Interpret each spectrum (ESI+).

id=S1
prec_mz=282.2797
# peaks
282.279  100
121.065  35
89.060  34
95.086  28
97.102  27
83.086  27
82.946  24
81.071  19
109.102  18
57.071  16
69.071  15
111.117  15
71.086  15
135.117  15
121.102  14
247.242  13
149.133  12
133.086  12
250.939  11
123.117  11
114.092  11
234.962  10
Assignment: Ion formula C18H36NO+; adduct and structure open. (p = 0.97). RT 5.8 min.
Annotated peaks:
  282.279: precursor
  247.242: C18H31+
  149.133: C11H17+
  135.117: C10H15+
  121.102: C9H13+
  114.092: C6H12NO+
  111.117: C8H15+
  109.102: C8H13+
  97.102: C7H13+
  95.086: C7H11+
  83.086: C6H11+
  81.071: C6H9+
  71.086: C5H11+
  69.071: C5H9+
  57.071: C4H9+

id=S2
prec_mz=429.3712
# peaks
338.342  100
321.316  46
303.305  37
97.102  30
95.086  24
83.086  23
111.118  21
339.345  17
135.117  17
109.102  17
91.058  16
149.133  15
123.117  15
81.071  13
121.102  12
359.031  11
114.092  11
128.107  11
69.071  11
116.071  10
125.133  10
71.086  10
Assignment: Tentative composition C29H49O2+. The call may need more than this one scan. (p = 0.54). RT 5.9 min.
Annotated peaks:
  321.316: C22H41O+
  303.305: C22H39+
  149.133: C11H17+
  135.117: C10H15+
  125.133: C9H17+
  121.102: C9H13+
  111.118: C8H15+
  109.102: C8H13+
  97.102: C7H13+
  95.086: C7H11+
  83.086: C6H11+
  81.071: C6H9+
  71.086: C5H11+
  69.071: C5H9+

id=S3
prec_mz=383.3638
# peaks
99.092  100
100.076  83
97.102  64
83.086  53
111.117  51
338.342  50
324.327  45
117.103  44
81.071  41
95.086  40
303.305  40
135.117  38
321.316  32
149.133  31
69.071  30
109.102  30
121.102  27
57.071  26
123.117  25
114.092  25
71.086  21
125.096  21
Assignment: Losses from the precursor: CH3NO to 338.342. Ranked ion formulas (unconfirmed): C23H47N2O2+, score 0.73. The first would be C23H46N2O2 as [M+H]+. Assuming C23H47N2O2+: main product ions: 338.342 C22H44NO+, 324.327 C21H42NO+, 321.316 C22H41O+, 303.305 C22H39+, 149.133 C11H17+, 135.117 C10H15+, 125.096 C8H13O+, 121.102 C9H13+, 117.103 C5H13N2O+, 114.092 C6H12NO+, 111.117 C8H15+, 109.102 C8H13+, 100.076 C5H10NO+, 99.092 C5H11N2+, 97.102 C7H13+, 95.086 C7H11+, 83.086 C6H11+, 81.071 C6H9+, 71.086 C5H11+, 69.071 C5H9+, 57.071 C4H9+. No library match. RT 5.9 min.

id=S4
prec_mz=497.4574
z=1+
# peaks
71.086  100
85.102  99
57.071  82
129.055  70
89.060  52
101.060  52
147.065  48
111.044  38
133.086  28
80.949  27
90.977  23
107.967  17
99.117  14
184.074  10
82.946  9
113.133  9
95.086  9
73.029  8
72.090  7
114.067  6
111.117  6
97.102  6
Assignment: Small ions: 114.067 C4H8N3O+, 113.133 C8H17+, 111.117 C8H15+, 101.060 C5H9O2+, 99.117 C7H15+, 97.102 C7H13+, 95.086 C7H11+, 89.060 C4H9O2+, 85.102 C6H13+, 73.029 C3H5O2+, 71.086 C5H11+, 57.071 C4H9+. Possible markers: 89.060 (polyethylene glycol unit). No formula scored well. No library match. RT 5.8 min.

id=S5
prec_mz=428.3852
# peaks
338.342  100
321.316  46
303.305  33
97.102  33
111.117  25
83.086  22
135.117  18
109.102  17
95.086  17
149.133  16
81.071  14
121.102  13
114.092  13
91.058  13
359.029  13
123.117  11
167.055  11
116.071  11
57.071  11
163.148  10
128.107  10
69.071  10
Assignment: Small ions: 163.148 C12H19+, 149.133 C11H17+, 135.117 C10H15+, 121.102 C9H13+, 116.071 C5H10NO2+, 111.117 C8H15+, 109.102 C8H13+, 97.102 C7H13+, 95.086 C7H11+, 83.086 C6H11+, 81.071 C6H9+, 69.071 C5H9+, 57.071 C4H9+. Ranked ion formulas (unconfirmed): C24H50N3O3+, score 0.37. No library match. RT 5.8 min.

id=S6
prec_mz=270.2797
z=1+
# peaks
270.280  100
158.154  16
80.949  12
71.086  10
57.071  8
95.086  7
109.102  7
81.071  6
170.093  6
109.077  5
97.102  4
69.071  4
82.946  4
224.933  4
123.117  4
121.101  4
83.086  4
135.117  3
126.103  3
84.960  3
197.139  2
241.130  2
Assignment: Tentative composition C17H36NO+. (p = 0.76). RT 5.9 min.
Annotated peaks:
  270.280: precursor
  158.154: C9H20NO+
  135.117: C10H15+
  121.101: C9H13+
  109.102: C8H13+
  97.102: C7H13+
  95.086: C7H11+
  83.086: C6H11+
  81.071: C6H9+
  71.086: C5H11+
  69.071: C5H9+
  57.071: C4H9+

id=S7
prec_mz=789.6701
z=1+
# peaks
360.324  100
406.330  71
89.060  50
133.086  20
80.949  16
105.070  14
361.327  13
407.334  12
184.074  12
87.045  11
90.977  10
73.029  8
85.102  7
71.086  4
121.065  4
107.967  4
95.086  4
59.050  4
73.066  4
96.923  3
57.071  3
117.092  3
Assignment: Small ions: 105.070 C8H9+, 89.060 C4H9O2+, 87.045 C4H7O2+, 85.102 C6H13+, 73.029 C3H5O2+. Possible markers: 89.060 (polyethylene glycol unit). No formula scored well. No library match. RT 5.8 min.

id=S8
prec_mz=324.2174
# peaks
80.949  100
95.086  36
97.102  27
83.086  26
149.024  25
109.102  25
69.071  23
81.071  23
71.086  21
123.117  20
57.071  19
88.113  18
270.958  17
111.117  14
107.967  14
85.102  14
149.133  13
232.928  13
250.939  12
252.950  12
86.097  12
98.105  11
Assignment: Tentative composition C18H30NO4+. (p = 0.60). RT 5.9 min.
Annotated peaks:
  149.133: C11H17+
  149.024: C8H5O3+
  111.117: C8H15+
  109.102: C8H13+
  97.102: C7H13+
  95.086: C7H11+
  85.102: C6H13+
  83.086: C6H11+
  81.071: C6H9+
  71.086: C5H11+
  69.071: C5H9+
  57.071: C4H9+

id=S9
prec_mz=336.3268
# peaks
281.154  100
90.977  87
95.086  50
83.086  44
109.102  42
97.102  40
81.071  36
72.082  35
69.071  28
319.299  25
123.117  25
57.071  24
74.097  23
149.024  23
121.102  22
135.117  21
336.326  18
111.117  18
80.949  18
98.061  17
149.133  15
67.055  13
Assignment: Tentative composition C22H42NO+. (p = 0.72). RT 5.8 min.
Annotated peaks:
  336.326: precursor
  149.133: C11H17+
  135.117: C10H15+
  121.102: C9H13+
  111.117: C8H15+
  109.102: C8H13+
  98.061: C5H8NO+
  97.102: C7H13+
  95.086: C7H11+
  83.086: C6H11+
  81.071: C6H9+
  74.097: C4H12N+
  72.082: C4H10N+
  69.071: C5H9+
  67.055: C5H7+
  57.071: C4H9+

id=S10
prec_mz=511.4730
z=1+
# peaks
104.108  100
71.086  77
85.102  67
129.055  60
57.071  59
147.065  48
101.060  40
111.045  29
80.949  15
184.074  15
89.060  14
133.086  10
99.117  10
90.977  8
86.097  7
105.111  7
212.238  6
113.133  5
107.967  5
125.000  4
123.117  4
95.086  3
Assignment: Ion formula C32H63O4+; adduct and structure open. Class: Fatty Acyls. (p = 0.99). RT 5.8 min.
Annotated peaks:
  147.065: C6H11O4+
  129.055: C6H9O3+
  113.133: C8H17+
  111.045: C6H7O2+
  101.060: C5H9O2+
  99.117: C7H15+
  85.102: C6H13+
  71.086: C5H11+
  57.071: C4H9+

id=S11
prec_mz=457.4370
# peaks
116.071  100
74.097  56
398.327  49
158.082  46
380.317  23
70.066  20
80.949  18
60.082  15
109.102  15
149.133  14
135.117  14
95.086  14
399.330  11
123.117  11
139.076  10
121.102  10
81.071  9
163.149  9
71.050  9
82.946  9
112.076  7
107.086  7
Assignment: Small ions: 163.149 C12H19+, 149.133 C11H17+, 135.117 C10H15+, 121.102 C9H13+, 116.071 C5H10NO2+, 112.076 C6H10NO+, 109.102 C8H13+, 107.086 C8H11+, 95.086 C7H11+, 81.071 C6H9+, 74.097 C4H12N+, 71.050 C4H7O+, 70.066 C4H8N+, 60.082 C3H10N+. Possible markers: 70.066 (proline immonium). No formula scored well. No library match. RT 5.9 min.

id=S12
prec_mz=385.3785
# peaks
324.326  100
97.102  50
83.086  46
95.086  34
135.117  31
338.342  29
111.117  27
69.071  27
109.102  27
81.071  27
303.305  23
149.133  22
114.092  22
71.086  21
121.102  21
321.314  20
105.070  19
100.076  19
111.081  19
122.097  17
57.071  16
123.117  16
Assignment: Small ions: 149.133 C11H17+, 135.117 C10H15+, 122.097 C8H12N+, 121.102 C9H13+, 111.117 C8H15+, 109.102 C8H13+, 105.070 C8H9+, 97.102 C7H13+, 95.086 C7H11+, 83.086 C6H11+, 81.071 C6H9+, 71.086 C5H11+, 69.071 C5H9+, 57.071 C4H9+. Ranked ion formulas (unconfirmed): C23H49N2O2+, score 0.50. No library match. RT 5.8 min.

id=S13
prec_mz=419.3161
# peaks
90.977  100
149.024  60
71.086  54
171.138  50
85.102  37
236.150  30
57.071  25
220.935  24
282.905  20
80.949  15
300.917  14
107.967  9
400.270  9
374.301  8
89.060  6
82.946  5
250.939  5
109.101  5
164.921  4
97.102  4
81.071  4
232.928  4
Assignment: C26H43O4+; most likely C26H42O4 as [M+H]+. No structure assigned. Class: Benzene and substituted derivatives. (p = 0.89). RT 5.9 min.
Chance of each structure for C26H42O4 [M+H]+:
  Maxacalcitol, C=C1C(=CC=C2CCCC3(C)C2CCC3C(C)OCCC(C)(C)O)CC(O)CC1O 13%
  Diisononyl phthalate, CC(C)CCCCCCOC(=O)c1ccccc1C(=O)OCCCCCCC(C)C 11%
  Bis(3,5,5-trimethylhexyl) phthalate, CC(CCOC(=O)c1ccccc1C(=O)OCCC(C)CC(C)(C)C)CC(C)(C)C 5%
  Octyl decyl phthalate, CCCCCCCCCCOC(=O)c1ccccc1C(=O)OCCCCCCCC 3%
  2-(16-methylheptadecoxycarbonyl)benzoic acid, CC(C)CCCCCCCCCCCCCCCOC(=O)c1ccccc1C(=O)O 3%
  other 65%
Annotated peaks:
  171.138: C10H19O2+
  149.024: C8H5O3+
  109.101: C8H13+
  97.102: C7H13+
  85.102: C6H13+
  81.071: C6H9+
  71.086: C5H11+
  57.071: C4H9+

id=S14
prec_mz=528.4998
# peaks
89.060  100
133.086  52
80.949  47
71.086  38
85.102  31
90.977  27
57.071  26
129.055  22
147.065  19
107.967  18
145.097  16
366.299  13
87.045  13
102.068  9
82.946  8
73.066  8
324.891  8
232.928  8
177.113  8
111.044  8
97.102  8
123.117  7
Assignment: Tentative composition C32H66NO4+. Another ion of the same compound would help confirm this. (p = 0.84). RT 5.8 min.
Annotated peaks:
  147.065: C6H11O4+
  129.055: C6H9O3+
  111.044: C6H7O2+
  97.102: C7H13+
  87.045: C4H7O2+
  85.102: C6H13+
  73.066: C4H9O+
  71.086: C5H11+
  57.071: C4H9+

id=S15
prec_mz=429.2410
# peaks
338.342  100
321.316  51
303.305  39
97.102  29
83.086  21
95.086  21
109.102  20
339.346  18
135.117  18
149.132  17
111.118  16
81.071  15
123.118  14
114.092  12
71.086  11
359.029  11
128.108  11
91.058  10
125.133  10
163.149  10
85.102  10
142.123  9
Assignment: Small ions: 163.149 C12H19+, 149.132 C11H17+, 135.117 C10H15+, 125.133 C9H17+, 111.118 C8H15+, 109.102 C8H13+, 97.102 C7H13+, 95.086 C7H11+, 85.102 C6H13+, 83.086 C6H11+, 81.071 C6H9+, 71.086 C5H11+. No formula scored well. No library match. RT 5.9 min.

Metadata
Organism: Mus musculus
MS platform: Q Exactive Plus
Sample metadata: strain: Neuro-2a; material: cells; treatment: imidacloprid
Project: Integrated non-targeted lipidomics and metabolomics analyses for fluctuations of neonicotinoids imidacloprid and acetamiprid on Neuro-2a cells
